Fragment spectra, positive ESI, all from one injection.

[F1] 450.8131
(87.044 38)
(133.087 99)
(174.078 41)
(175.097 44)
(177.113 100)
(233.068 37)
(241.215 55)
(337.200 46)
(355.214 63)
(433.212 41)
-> Low-mass fragments fit 87.044 C4H7O2+. Formula: undetermined. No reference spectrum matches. Observed at 7.3 min.

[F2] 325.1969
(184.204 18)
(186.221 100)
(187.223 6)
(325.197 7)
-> Best ion formula, uncertain: C16H30NaO5+. Another ion of the same compound would help confirm this. Much of the strong signal is not assigned to this ion. Observed at 7.8 min.

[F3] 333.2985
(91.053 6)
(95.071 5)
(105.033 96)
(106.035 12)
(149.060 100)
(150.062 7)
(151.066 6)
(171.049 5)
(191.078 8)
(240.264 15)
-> Best ion formula, uncertain: C19H41O4+. This scan alone may not settle the call. Observed at 7.7 min.

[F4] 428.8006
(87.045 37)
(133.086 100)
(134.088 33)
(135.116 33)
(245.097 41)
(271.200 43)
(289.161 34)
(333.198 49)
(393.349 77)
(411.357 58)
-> Low-mass fragments fit 135.116 C10H15+, 133.086 C6H13O3+, 87.045 C4H7O2+. Commonly read as 133.086 (polyethylene glycol unit), though other structures fit. Formula: undetermined. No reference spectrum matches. Observed at 7.4 min.

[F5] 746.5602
(89.059 22) C4H9O2+
(133.085 100) C6H13O3+
(177.111 89) C8H17O4+
(221.137 31) C10H21O5+
(265.165 14) C12H25O6+
(271.260 15)
(315.288 17) C19H39O3+
(729.533 35) C37H77O13+ (loss of NH3)
(730.533 13)
(746.557 82) C37H80NO13+ (precursor)
-> Best ion formula, uncertain: C37H80NO13+. Observed at 7.4 min.
Possible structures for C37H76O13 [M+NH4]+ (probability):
- 28% CCCCCCCCCCCCCOCCOCCOCCOCCOCCOCCOCCOCCOCCOCCOCCOCCO
- 4% CC(C)CCCCCCCCCCOCCOCCOCCOCCOCCOCCOCCOCCOCCOCCOCCOCCO
- 3% CCCCCCC(CCCCC)COCCOCCOCCOCCOCCOCCOCCOCCOCCOCCOCCOCCO
- 65% not listed

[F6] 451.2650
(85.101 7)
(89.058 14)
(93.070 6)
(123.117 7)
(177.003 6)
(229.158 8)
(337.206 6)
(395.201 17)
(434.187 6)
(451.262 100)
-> Low-mass fragments fit 123.117 C9H15+, 93.070 C7H9+, 85.101 C6H13+. Formula: undetermined. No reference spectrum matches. Observed at 8.0 min.

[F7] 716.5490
(133.085 100) C6H13O3+
(177.111 68) C8H17O4+
(221.136 32)
(231.090 17)
(309.186 17)
(325.197 14)
(459.277 16) C20H43O11+
(503.306 39) C22H47O12+
(699.521 22) C36H75O12+ (loss of NH3)
(716.547 43) C36H78NO12+ (precursor)
-> Likely formula C36H74O12 ([M+NH4]+, ion C36H78NO12+). Observed at 7.9 min.
Possible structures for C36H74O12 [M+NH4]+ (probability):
- 9% CCCCCCCCCCCCCCOCCOCCOCCOCCOCCOCCOCCOCCOCCOCCOCCO
- 3% CCCCCCCCOCCOCCOCCOCCOCCOCCOCCOCCOCCOCCOCCOCCCCCC
- 88% not listed

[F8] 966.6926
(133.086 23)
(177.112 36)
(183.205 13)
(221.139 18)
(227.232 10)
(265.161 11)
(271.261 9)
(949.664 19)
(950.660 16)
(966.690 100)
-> Mass differences fit NH3 to 949.664. Low-mass fragments fit 133.086 C6H13O3+. Commonly read as 133.086 (polyethylene glycol unit), though other structures fit. Formula: undetermined. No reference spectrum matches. Observed at 7.3 min.

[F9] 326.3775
(184.206 4) C12H26N+ (loss of C10H22)
(185.207 2)
(186.221 46) C12H28N+ (loss of C10H20)
(187.225 6)
(326.376 100) C22H48N+ (precursor)
-> [M]+ of C22H48N; a weak lead is Didecyl-dimethylammonium, CCCCCCCCCC[N+](C)(C)CCCCCCCCCC or something close to it. Likely class: Organonitrogen compounds. This scan alone may not settle the call. Observed at 7.7 min.
Possible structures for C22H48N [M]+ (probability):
- 57% Didecyl-dimethylammonium, CCCCCCCCCC[N+](C)(C)CCCCCCCCCC
- 43% not listed

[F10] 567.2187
(133.086 3) C6H13O3+
(149.058 2) C9H9O2+
(233.081 8) C13H13O4+
(234.080 2)
(347.107 38) C16H20NaO7+
(348.108 5)
(365.133 3)
(371.225 3)
(564.362 3)
(567.219 100) C29H36NaO10+ (precursor)
-> Best ion formula, uncertain: C29H36NaO10+. This scan alone may not settle the call. Observed at 7.3 min.

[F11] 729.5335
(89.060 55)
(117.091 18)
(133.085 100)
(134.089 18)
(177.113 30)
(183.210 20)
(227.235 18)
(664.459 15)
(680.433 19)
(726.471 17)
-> Likely formula C37H76O13 ([M+H]+, ion C37H77O13+). Observed at 7.6 min.

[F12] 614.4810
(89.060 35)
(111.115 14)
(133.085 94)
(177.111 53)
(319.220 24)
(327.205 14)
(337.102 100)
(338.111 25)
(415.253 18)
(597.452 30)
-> Composition C31H68NO10+; not identified further. This scan alone may not settle the call. Observed at 7.4 min.

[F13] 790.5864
(89.061 32)
(133.086 100) C6H13O3+
(175.098 19)
(177.111 68) C8H17O4+
(221.137 32) C10H21O5+
(271.264 17)
(315.286 23)
(773.558 29) C39H81O14+ (loss of NH3)
(774.565 17)
(790.586 76) C39H84NO14+ (precursor)
-> Best ion formula, uncertain: C39H84NO14+. Observed at 7.3 min.
Possible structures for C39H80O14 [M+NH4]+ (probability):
- 22% CCCCCCCCCCCCCOCCOCCOCCOCCOCCOCCOCCOCCOCCOCCOCCOCCOCCO
- 4% CC(C)CCCCCCCCCCOCCOCCOCCOCCOCCOCCOCCOCCOCCOCCOCCOCCOCCO
- 74% not listed

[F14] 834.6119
(89.060 26) C4H9O2+
(117.091 11) C6H13O2+
(133.086 100) C6H13O3+
(177.111 62) C8H17O4+
(183.210 13) C13H27+
(221.137 16)
(271.262 19) C17H35O2+
(315.290 15) C19H39O3+
(817.587 23) C41H85O15+ (loss of NH3)
(834.614 67) C41H88NO15+ (precursor)
-> Best ion formula, uncertain: C41H88NO15+. Observed at 7.4 min.
Possible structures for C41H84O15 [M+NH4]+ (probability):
- 32% CCCCCCCCCCCCCOCCOCCOCCOCCOCCOCCOCCOCCOCCOCCOCCOCCOCCOCCO
- 5% CC(C)CCCCCCCCCCOCCOCCOCCOCCOCCOCCOCCOCCOCCOCCOCCOCCOCCOCCO
- 63% not listed

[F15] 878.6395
(89.059 11) C4H9O2+
(133.085 54) C6H13O3+
(177.111 33) C8H17O4+
(221.137 16) C10H21O5+
(265.161 8)
(271.260 14)
(315.289 15) C19H39O3+
(861.613 21) C43H89O16+ (loss of NH3)
(862.615 10)
(878.637 100) C43H92NO16+ (precursor)
-> Likely formula C43H88O16 ([M+NH4]+, ion C43H92NO16+). Observed at 7.3 min.
Possible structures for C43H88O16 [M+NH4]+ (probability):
- 42% CCCCCCCCCCCCCOCCOCCOCCOCCOCCOCCOCCOCCOCCOCCOCCOCCOCCOCCOCCO
- 7% CC(C)CCCCCCCCCCOCCOCCOCCOCCOCCOCCOCCOCCOCCOCCOCCOCCOCCOCCOCCO
- 51% not listed

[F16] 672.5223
(89.060 18) C4H9O2+
(133.086 39) C6H13O3+
(134.088 8)
(177.111 13) C8H17O4+
(221.134 8)
(355.282 100) C21H39O4+
(356.285 17)
(371.251 7)
(655.494 9) C34H71O11+ (loss of NH3)
(672.516 20) C34H74NO11+ (precursor)
-> Best ion formula, uncertain: C34H74NO11+. Observed at 7.9 min.
Possible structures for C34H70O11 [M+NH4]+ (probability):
- 14% CCCCCCCCCCCCCCOCCOCCOCCOCCOCCOCCOCCOCCOCCOCCO
- 3% CCCCCCCCOCCOCCOCCOCCOCCOCCOCCOCCOCCOCCOCCCCCC
- 83% not listed

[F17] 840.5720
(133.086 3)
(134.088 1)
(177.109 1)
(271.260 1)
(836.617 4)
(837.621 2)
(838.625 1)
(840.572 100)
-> Best ion formula, uncertain: C46H83NO10P+. This scan alone may not settle the call. Observed at 7.5 min.

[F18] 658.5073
(89.059 27) C4H9O2+
(133.086 100) C6H13O3+
(177.111 40) C8H17O4+
(221.135 16)
(261.110 21) C15H17O4+
(275.150 14) C16H21NO3+•
(365.135 42)
(459.281 14)
(641.485 35)
(658.507 39) C33H72NO11+ (precursor)
-> Likely formula C33H68O11 ([M+NH4]+, ion C33H72NO11+). Likely class: Organooxygen compounds. This scan alone may not settle the call. Observed at 7.4 min.

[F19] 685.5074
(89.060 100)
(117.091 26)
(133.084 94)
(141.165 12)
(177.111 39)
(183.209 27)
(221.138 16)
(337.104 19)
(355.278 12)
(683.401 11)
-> Best ion formula, uncertain: C35H73O12+. Observed at 7.6 min.

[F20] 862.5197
(180.989 9) C4H6O6P+
(198.999 6) C4H8O7P+
(237.050 10)
(293.115 8)
(311.125 6) C12H24O7P+
(349.176 13) C16H30O6P+
(367.185 9)
(423.249 35) C20H40O7P+
(424.253 8)
(445.231 100) C21H35NO9+•
-> Best ion formula, uncertain: C40H82NO14P2+. Another ion of the same compound would help confirm this. Observed at 7.8 min.

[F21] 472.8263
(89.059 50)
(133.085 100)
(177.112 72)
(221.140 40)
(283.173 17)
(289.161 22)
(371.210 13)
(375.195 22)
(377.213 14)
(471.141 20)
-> Low-mass fragments fit 89.059 C4H9O2+. Commonly read as 89.059 (polyethylene glycol unit), though other structures fit. Formula: undetermined. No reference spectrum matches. Observed at 7.5 min.

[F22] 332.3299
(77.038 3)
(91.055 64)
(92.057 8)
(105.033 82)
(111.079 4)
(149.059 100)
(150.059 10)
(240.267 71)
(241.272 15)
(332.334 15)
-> Best ion formula, uncertain: C23H42N+. This scan alone may not settle the call. Much of the strong signal is not assigned to this ion. Observed at 7.4 min.

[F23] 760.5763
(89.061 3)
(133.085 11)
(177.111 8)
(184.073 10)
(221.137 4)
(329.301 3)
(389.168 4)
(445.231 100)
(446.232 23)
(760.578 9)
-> Likely formula C38H78O13 ([M+NH4]+, ion C38H82NO13+). Much of the strong signal is not assigned to this ion. Observed at 7.9 min.

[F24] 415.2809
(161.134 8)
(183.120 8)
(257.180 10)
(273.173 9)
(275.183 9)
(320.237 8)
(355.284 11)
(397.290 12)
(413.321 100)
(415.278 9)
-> Best ion formula, uncertain: C24H40NaO4+. This scan alone may not settle the call. Much of the strong signal is not assigned to this ion. Observed at 8.0 min.

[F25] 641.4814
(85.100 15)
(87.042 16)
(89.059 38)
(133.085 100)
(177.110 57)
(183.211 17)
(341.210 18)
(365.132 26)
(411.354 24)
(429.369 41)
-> Best ion formula, uncertain: C33H69O11+. This scan alone may not settle the call. Observed at 7.6 min.

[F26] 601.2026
(233.078 22) C11H14NaO4+
(234.081 3)
(261.106 2)
(365.133 1) C29H17+
(381.093 24) C19H18NaO7+
(382.096 2)
(422.125 1)
(479.166 13)
(480.169 4)
(601.202 100) C32H34NaO10+ (precursor)
-> Best ion formula, uncertain: C32H34NaO10+. This scan alone may not settle the call. Observed at 7.5 min.

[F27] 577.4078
(337.101 4)
(397.344 100) C28H45O+ (loss of C6H12O6)
(398.347 28)
(399.354 4)
(415.358 4) C28H47O2+ (loss of C6H10O5)
(575.413 31)
-> Best ion formula, uncertain: C34H57O7+. This scan alone may not settle the call. Observed at 8.0 min.
Possible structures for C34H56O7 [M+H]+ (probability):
- 11% CC(C)C(C)CCC(C)C1CCC2C3CC=C4CC(OC5OC(CO)C(O)C(O)C5O)CCC4(C)C3C(=O)CC12C
- 7% CC1CCC2(CC3CC4C5CCC6CC(OC7OC(CO)C(O)C(O)C7O)CCC6(C)C5CCC4(C)C3C2C)OC1
- 82% not listed

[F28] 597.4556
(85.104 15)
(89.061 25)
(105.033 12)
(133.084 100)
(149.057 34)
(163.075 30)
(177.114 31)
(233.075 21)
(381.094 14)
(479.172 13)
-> Likely formula C31H64O10 ([M+H]+, ion C31H65O10+). Observed at 7.6 min.

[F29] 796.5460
(133.086 4)
(177.112 2)
(184.072 1) C5H15NO4P+
(319.227 1) C20H31O3+
(792.586 2)
(793.588 2)
(794.897 1)
(796.546 100) C44H79NO9P+ (precursor)
-> Best ion formula, uncertain: C44H79NO9P+. Observed at 7.5 min.

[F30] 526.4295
(85.101 6) C6H13+
(89.060 26)
(133.085 100)
(177.113 29)
(283.176 7) C12H27O7+
(315.289 9)
(327.199 30) C14H31O8+ (loss of C13H29N)
(328.206 7)
(494.308 16)
(509.397 22)
-> Best ion formula, uncertain: C27H60NO8+. This scan alone may not settle the call. Observed at 7.5 min.

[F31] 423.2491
(134.983 22) C3H4O4P+
(152.994 70) C3H6O5P+
(153.998 3)
(162.978 44) C4H4O5P+
(180.989 100) C4H6O6P+
(181.993 3)
(199.000 13) C4H8O7P+
-> [M+H]+ of C20H39O7P; a weak lead is dibutyl 2-dibutoxyphosphorylbutanedioate, CCCCOC(=O)CC(C(=O)OCCCC)P(=O)(OCCCC)OCCCC or something close to it. Likely class: Organic phosphonic acids and derivatives. Observed at 7.9 min.
Possible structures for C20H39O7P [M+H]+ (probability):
- 48% dibutyl 2-dibutoxyphosphorylbutanedioate, CCCCOC(=O)CC(C(=O)OCCCC)P(=O)(OCCCC)OCCCC
- 52% not listed

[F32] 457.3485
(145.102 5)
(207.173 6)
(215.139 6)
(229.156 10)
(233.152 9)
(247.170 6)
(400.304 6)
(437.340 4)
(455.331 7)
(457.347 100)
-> Formula: undetermined. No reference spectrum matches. Observed at 8.0 min.

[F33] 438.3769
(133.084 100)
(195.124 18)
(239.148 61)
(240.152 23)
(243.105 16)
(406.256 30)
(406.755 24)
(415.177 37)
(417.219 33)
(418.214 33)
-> Best ion formula, uncertain: C23H52NO6+. This scan alone may not settle the call. Much of the strong signal is not assigned to this ion. Observed at 7.5 min.

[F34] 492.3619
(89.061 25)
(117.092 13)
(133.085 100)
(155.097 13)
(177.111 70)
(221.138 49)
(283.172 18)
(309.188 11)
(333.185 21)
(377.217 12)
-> Formula: undetermined. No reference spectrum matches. Observed at 7.4 min.

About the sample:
Organism: Homo sapiens
MS platform: maXis
Study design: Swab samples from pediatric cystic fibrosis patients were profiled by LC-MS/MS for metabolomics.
Clinical group: pediatric cystic fibrosis
Method: maXis LC-MS/MS
Project: Pediatric CF samples
Keywords: Cystic fibrosis, pediatric
MassIVE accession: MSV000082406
